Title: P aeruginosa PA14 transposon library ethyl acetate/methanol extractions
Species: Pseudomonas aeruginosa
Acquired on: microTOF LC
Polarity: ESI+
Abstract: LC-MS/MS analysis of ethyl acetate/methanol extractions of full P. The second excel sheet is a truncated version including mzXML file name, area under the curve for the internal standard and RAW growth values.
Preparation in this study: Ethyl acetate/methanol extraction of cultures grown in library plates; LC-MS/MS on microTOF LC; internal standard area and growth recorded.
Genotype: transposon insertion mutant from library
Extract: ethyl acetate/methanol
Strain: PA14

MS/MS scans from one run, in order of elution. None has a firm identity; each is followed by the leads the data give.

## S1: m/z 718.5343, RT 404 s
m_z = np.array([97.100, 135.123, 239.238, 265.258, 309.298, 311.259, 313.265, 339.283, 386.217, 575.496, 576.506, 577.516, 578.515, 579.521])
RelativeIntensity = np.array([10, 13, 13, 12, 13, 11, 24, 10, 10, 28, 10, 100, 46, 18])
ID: Likely formula C39H76NO8P ([M+H]+, ion C39H77NO8P+). Likely class: Glycerophospholipids.
Peak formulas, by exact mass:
  578.515: C36H68NO4+
  577.516: C37H69O4+
  576.506: C33H71NO4P+
  311.259: C19H35O3+
  239.238: C16H31O+
  97.100: C7H13+

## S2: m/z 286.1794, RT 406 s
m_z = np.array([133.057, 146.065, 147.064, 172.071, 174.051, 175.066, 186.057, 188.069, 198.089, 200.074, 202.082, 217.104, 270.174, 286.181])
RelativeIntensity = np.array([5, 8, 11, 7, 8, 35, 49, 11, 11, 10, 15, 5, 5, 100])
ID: Likely calcium adduct ion: CaC15H29NNa+.

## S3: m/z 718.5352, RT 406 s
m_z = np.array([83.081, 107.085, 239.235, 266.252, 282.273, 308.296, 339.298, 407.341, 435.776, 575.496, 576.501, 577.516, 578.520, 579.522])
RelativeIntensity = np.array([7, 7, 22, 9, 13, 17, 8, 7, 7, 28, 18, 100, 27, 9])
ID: Probably PE 34:1, C39H76NO8P, as [M+H]+.
Peak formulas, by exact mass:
  577.516: C37H69O4+
  576.501: C36H66NO4+
  308.296: C20H38NO+
  239.235: C16H31O+
  107.085: C8H11+

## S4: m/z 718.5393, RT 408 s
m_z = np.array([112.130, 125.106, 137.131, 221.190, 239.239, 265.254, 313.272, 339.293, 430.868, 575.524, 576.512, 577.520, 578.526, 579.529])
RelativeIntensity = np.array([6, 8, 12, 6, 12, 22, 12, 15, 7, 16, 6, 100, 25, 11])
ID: Likely formula C39H76NO8P ([M+H]+, ion C39H77NO8P+). Likely class: Glycerophospholipids.
Peak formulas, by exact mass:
  577.520: C37H69O4+
  576.512: C33H71NO4P+
  313.272: C19H37O3+
  265.254: C18H33O+
  239.239: C16H31O+
  221.190: C15H25O+
  137.131: C10H17+

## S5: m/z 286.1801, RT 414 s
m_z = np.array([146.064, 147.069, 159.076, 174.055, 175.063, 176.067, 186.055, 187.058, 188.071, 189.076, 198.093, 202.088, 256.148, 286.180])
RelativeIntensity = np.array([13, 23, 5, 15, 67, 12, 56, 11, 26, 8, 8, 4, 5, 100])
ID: Likely calcium adduct ion: CaC15H29NNa+.

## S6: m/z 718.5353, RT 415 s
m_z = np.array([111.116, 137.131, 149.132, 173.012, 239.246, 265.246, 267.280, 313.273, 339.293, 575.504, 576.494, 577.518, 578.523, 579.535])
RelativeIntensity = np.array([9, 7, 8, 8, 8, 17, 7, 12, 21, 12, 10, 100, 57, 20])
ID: Likely formula C39H76NO8P ([M+H]+, ion C39H77NO8P+). Likely class: Glycerophospholipids.
Peak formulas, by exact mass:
  579.535: C37H71O4+
  578.523: C33H73NO4P+
  577.518: C37H69O4+
  575.504: C37H67O4+
  313.273: C19H37O3+
  149.132: C11H17+
  137.131: C10H17+
  111.116: C8H15+

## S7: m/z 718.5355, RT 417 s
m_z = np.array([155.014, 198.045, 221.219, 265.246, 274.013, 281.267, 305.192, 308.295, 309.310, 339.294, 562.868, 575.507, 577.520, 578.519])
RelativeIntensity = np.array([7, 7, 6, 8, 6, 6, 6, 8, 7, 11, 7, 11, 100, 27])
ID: Likely formula C39H76NO8P ([M+H]+, ion C39H77NO8P+). Likely class: Glycerophospholipids.
Peak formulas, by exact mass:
  577.520: C37H69O4+
  575.507: C37H67O4+
  308.295: C20H38NO+
  305.192: C22H25O+

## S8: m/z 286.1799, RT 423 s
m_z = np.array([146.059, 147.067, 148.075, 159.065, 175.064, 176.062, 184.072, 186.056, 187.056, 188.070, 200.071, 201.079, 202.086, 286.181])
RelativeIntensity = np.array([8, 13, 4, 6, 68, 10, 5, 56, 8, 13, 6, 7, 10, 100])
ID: Likely calcium adduct ion: CaC15H29NNa+.

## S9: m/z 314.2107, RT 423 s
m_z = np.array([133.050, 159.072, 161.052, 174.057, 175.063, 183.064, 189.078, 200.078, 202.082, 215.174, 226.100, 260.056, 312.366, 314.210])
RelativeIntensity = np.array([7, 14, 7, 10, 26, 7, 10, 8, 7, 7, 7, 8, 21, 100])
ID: Best ion formula, uncertain: C20H28NO2+. A better scan would help confirm this.

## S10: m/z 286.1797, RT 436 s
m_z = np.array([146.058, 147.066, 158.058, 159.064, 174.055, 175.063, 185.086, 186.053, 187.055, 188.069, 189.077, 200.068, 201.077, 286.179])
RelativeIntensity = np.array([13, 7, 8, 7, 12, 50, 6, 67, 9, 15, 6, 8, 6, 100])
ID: Likely formula C18H23NO2 ([M+H]+, ion C18H24NO2+). Likely class: Quinolines and derivatives.
Structure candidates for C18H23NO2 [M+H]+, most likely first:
  1-hydroxy-2-(non-1-en-1-yl)quinolin-4-one, CCCCCCCC=Cc1cc(=O)c2ccccc2n1O: 0.30
  CCCCCCCC=Cc1[nH]c2ccccc2c(=O)c1O (in silico): 0.12
  other: 0.58
Peak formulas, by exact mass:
  286.179: C18H24NO2+ precursor
  188.069: C11H10NO2+
  174.055: C10H8NO2+
  158.058: C10H8NO+
  146.058: C9H8NO+

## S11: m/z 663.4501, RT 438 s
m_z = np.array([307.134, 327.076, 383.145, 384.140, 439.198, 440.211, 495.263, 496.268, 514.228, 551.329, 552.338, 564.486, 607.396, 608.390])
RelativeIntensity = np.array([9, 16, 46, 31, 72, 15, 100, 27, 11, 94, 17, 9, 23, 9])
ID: [M+H]+ of C42H63O4P, probably Tris(2,4-di-tert-butylphenyl)phosphate, CC(C)(C)c1ccc(OP(=O)(Oc2ccc(C(C)(C)C)cc2C(C)(C)C)Oc2ccc(C(C)(C)C)cc2C(C)(C)C)c(C(C)(C)C)c1. Likely class: Organic phosphoric acids and derivatives.
Structure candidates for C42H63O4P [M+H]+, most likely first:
  Tris(2,4-di-tert-butylphenyl)phosphate, CC(C)(C)c1ccc(OP(=O)(Oc2ccc(C(C)(C)C)cc2C(C)(C)C)Oc2ccc(C(C)(C)C)cc2C(C)(C)C)c(C(C)(C)C)c1: 0.82
  other: 0.18
Peak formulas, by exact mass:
  607.396: C38H56O4P+
  551.329: C34H48O4P+
  495.263: C30H40O4P+
  439.198: C26H32O4P+
  383.145: C22H24O4P+
  327.076: C18H16O4P+

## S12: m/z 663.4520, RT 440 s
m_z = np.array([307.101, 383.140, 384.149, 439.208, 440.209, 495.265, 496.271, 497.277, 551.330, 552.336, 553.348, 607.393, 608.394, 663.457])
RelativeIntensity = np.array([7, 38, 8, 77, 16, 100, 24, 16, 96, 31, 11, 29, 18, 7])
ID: [M+H]+ of C42H63O4P, probably Tris(2,4-di-tert-butylphenyl)phosphate, CC(C)(C)c1ccc(OP(=O)(Oc2ccc(C(C)(C)C)cc2C(C)(C)C)Oc2ccc(C(C)(C)C)cc2C(C)(C)C)c(C(C)(C)C)c1. Likely class: Organic phosphoric acids and derivatives.
Structure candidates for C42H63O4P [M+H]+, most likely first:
  Tris(2,4-di-tert-butylphenyl)phosphate, CC(C)(C)c1ccc(OP(=O)(Oc2ccc(C(C)(C)C)cc2C(C)(C)C)Oc2ccc(C(C)(C)C)cc2C(C)(C)C)c(C(C)(C)C)c1: 0.86
  other: 0.14
Peak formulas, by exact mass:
  663.457: C42H64O4P+ precursor
  607.393: C38H56O4P+
  553.348: C34H50O4P+
  551.330: C34H48O4P+
  497.277: C30H42O4P+
  495.265: C30H40O4P+
  439.208: C26H32O4P+
  383.140: C22H24O4P+

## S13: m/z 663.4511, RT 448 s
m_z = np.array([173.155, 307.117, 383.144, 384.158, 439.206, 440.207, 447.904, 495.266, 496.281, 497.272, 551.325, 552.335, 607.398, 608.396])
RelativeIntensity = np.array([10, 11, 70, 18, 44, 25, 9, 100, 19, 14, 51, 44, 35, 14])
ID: [M+H]+ of C42H63O4P, probably Tris(2,4-di-tert-butylphenyl)phosphate, CC(C)(C)c1ccc(OP(=O)(Oc2ccc(C(C)(C)C)cc2C(C)(C)C)Oc2ccc(C(C)(C)C)cc2C(C)(C)C)c(C(C)(C)C)c1. Likely class: Organic phosphoric acids and derivatives.
Structure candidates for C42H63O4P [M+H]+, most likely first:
  Tris(2,4-di-tert-butylphenyl)phosphate, CC(C)(C)c1ccc(OP(=O)(Oc2ccc(C(C)(C)C)cc2C(C)(C)C)Oc2ccc(C(C)(C)C)cc2C(C)(C)C)c(C(C)(C)C)c1: 0.79
  other: 0.21
Peak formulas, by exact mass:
  607.398: C38H56O4P+
  551.325: C34H48O4P+
  495.266: C30H40O4P+
  439.206: C26H32O4P+
  383.144: C22H24O4P+

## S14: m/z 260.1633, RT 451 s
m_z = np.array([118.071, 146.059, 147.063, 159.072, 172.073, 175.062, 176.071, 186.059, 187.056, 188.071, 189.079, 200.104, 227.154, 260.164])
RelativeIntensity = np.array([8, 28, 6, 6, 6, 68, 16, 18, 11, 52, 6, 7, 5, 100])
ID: Likely formula C16H21NO2 ([M+H]+, ion C16H22NO2+).
Structure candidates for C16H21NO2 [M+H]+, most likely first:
  2-heptyl-3-hydroxy-4(1H)-Quinolone, CCCCCCCc1nc2ccccc2c(O)c1O: 0.24
  other: 0.76
Peak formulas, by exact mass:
  260.164: C16H22NO2+ precursor
  188.071: C11H10NO2+
  176.071: C10H10NO2+
  146.059: C9H8NO+

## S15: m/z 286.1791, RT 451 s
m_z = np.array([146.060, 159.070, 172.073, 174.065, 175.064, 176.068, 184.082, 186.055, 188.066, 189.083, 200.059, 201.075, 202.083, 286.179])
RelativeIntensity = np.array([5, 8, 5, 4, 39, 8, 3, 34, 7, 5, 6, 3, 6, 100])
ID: Likely formula C18H23NO2 ([M+H]+, ion C18H24NO2+). Likely class: Quinolines and derivatives. A better scan would help confirm this.
Structure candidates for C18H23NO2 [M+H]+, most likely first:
  1-hydroxy-2-(non-1-en-1-yl)quinolin-4-one, CCCCCCCC=Cc1cc(=O)c2ccccc2n1O: 0.30
  CCCCCCCC=Cc1[nH]c2ccccc2c(=O)c1O (in silico): 0.06
  other: 0.64
Peak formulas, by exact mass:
  286.179: C18H24NO2+ precursor
  186.055: C11H8NO2+
  146.060: C9H8NO+

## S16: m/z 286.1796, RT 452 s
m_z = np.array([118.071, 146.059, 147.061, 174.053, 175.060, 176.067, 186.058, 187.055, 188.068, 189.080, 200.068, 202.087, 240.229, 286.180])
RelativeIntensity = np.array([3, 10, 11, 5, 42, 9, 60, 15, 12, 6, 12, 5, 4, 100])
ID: The ion is C18H24NO2+. A better scan would help confirm this. Some main peaks are unassigned, so the spectrum may be mixed.

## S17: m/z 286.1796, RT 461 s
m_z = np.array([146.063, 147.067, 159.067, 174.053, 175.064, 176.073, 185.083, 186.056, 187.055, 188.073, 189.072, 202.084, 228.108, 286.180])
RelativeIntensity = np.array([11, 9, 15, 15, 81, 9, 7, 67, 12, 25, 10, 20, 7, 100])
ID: Likely calcium adduct ion: CaC15H29NNa+.

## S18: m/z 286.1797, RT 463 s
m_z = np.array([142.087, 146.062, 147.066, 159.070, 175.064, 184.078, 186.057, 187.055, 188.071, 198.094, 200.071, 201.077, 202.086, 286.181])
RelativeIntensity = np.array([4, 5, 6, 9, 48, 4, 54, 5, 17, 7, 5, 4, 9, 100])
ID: Likely calcium adduct ion: CaC15H29NNa+.

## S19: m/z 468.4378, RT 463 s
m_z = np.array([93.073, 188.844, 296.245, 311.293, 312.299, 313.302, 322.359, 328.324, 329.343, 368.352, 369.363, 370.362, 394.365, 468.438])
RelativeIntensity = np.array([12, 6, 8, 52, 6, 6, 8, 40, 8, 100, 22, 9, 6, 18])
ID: [M+H]+ of C29H57NO3; probably CCCCCCCCCCCCCCCCCC(=O)OCCN1C(C)(C)CC(O)CC1(C)C or a near isomer. Likely class: Fatty Acyls.
Structure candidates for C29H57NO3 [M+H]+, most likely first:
  CCCCCCCCCCCCCCCCCC(=O)OCCN1C(C)(C)CC(O)CC1(C)C: 0.74
  other: 0.26
Peak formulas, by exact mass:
  468.438: C29H58NO3+ precursor
  394.365: C25H48NO2+
  368.352: C23H46NO2+
  329.343: C21H45O2+
  328.324: C20H42NO2+
  311.293: C20H39O2+

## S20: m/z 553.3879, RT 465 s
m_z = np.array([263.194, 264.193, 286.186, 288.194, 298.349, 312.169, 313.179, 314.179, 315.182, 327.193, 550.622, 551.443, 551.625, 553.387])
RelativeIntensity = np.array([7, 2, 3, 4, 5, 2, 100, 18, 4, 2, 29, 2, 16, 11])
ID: Best ion formula, uncertain: C30H58NaO5S+.
Structure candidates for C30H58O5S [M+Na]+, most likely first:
  Didodecyl 3,3'-sulphinylbispropionate, CCCCCCCCCCCCOC(=O)CC[S+]([O-])CCC(=O)OCCCCCCCCCCCC: 0.37
  other: 0.63

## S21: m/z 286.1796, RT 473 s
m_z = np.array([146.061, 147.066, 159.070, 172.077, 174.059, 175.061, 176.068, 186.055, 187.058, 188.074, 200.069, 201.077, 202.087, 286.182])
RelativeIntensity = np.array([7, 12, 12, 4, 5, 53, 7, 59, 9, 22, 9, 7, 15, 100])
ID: Likely formula C18H23NO2 ([M+H]+, ion C18H24NO2+).

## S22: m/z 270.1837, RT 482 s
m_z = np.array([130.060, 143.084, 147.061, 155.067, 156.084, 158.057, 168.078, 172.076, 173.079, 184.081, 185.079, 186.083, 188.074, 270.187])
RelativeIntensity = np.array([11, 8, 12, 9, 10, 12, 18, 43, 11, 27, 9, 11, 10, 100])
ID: Best ion formula, uncertain: C18H24NO+.

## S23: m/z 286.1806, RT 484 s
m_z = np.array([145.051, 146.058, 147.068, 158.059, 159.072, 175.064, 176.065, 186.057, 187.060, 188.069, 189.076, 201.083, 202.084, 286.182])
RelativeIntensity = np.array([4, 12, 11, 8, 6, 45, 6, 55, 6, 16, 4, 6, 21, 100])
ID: Likely calcium adduct ion: CaC15H29NNa+.

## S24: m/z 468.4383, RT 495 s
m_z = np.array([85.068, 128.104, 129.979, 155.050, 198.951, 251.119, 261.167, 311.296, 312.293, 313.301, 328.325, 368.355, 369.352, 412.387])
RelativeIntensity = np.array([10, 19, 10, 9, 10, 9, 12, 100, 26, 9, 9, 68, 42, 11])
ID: Tentatively CCCCCCCCCCCCCCCCCC(=O)OCCN1C(C)(C)CC(O)CC1(C)C or a related isomer (C29H57NO3, [M+H]+). Likely class: Fatty Acyls.
Structure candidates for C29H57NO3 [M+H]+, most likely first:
  CCCCCCCCCCCCCCCCCC(=O)OCCN1C(C)(C)CC(O)CC1(C)C: 0.58
  other: 0.42
Peak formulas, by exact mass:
  369.352: C27H45+
  368.355: C23H46NO2+
  328.325: C20H42NO2+
  312.293: C19H38NO2+
  311.296: C20H39O2+

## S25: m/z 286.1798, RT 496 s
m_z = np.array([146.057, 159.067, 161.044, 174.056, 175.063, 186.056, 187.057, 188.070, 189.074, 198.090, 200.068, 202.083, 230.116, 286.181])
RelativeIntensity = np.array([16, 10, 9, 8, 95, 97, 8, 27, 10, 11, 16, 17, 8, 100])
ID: Likely calcium adduct ion: CaC15H29NNa+.

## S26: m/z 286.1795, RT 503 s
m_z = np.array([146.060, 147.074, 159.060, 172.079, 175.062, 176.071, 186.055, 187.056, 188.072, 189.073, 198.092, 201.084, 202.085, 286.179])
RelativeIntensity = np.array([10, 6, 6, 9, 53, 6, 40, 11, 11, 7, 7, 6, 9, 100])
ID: Likely formula C18H23NO2 ([M+H]+, ion C18H24NO2+). Likely class: Quinolines and derivatives.
Structure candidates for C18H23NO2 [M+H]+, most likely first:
  1-hydroxy-2-(non-1-en-1-yl)quinolin-4-one, CCCCCCCC=Cc1cc(=O)c2ccccc2n1O: 0.31
  CCCCCCCC=Cc1[nH]c2ccccc2c(=O)c1O (in silico): 0.12
  other: 0.57
Peak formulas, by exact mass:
  286.179: C18H24NO2+ precursor
  202.085: C12H12NO2+
  198.092: C13H12NO+
  188.072: C11H10NO2+
  186.055: C11H8NO2+
  176.071: C10H10NO2+
  146.060: C9H8NO+

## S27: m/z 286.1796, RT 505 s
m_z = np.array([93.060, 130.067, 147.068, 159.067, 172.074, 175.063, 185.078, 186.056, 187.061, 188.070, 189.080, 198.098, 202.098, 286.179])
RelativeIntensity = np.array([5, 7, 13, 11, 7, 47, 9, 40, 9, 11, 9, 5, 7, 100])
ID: Likely formula C18H23NO2 ([M+H]+, ion C18H24NO2+).
Structure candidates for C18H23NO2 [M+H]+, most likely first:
  1-hydroxy-2-(non-1-en-1-yl)quinolin-4-one, CCCCCCCC=Cc1cc(=O)c2ccccc2n1O: 0.36
  1-hydroxy-2-[(E)-non-2-enyl]quinolin-4-one, CCCCCCC=CCc1cc(=O)c2ccccc2n1O: 0.05
  other: 0.59
Peak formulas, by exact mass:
  286.179: C18H24NO2+ precursor
  188.070: C11H10NO2+
  186.056: C11H8NO2+
  130.067: C9H8N+

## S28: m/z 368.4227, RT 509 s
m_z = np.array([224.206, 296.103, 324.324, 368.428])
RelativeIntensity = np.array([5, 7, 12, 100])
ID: Best ion formula, uncertain: C25H54N+. A better scan would help confirm this.

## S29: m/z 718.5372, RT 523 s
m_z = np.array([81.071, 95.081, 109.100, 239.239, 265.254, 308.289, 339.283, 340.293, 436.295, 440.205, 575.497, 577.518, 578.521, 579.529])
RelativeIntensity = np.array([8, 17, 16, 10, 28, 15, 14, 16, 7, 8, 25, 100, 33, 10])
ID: Best ion formula, uncertain: C39H77NO8P+. A better scan would help confirm this.
Peak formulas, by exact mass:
  577.518: C37H69O4+
  265.254: C18H33O+
  239.239: C16H31O+
  109.100: C8H13+
  81.071: C6H9+
